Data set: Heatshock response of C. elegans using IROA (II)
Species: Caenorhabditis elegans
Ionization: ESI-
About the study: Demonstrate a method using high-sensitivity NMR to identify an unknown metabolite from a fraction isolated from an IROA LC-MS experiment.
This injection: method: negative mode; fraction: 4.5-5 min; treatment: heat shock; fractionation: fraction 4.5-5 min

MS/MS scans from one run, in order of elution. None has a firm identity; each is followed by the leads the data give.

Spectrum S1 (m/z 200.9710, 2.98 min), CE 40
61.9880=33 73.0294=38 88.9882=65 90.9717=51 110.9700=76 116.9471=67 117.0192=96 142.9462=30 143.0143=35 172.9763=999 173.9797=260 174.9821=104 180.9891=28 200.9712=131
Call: Likely inorganic or metal-containing ion.

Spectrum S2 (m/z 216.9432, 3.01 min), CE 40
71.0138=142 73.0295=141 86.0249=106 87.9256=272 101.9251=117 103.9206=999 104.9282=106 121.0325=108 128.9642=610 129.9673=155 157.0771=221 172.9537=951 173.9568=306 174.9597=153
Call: Likely inorganic or metal-containing ion.

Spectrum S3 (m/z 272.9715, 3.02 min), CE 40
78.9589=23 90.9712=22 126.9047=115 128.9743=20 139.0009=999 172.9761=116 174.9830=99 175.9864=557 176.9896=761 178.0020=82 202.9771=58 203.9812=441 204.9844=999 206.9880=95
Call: Likely inorganic or metal-containing ion.

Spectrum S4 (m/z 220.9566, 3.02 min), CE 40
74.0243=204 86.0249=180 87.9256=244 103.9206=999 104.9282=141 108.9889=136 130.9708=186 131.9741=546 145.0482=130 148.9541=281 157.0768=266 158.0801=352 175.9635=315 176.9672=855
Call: Likely inorganic or metal-containing ion.

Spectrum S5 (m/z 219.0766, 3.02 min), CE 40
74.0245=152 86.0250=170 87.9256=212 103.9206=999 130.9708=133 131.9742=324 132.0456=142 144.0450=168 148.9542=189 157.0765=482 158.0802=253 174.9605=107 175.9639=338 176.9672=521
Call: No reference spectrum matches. No confident formula. Mass differences fit C2H5NO2 to 144.0450.

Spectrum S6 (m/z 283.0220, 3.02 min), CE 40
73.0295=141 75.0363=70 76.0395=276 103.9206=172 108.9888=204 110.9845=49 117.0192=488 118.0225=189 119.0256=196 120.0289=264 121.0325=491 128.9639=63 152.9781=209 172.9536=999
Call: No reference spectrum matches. No confident formula.

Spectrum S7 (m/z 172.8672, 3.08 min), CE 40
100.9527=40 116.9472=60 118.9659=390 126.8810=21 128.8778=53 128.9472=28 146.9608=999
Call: Likely inorganic or metal-containing ion. The spectrum may be mixed.

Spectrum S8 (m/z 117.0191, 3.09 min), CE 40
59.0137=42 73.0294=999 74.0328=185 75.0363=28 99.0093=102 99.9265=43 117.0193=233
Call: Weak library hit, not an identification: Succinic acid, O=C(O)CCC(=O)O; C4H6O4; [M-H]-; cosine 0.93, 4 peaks. No confident formula. Mass differences fit H2O to 99.0093, CO2 to 73.0294.
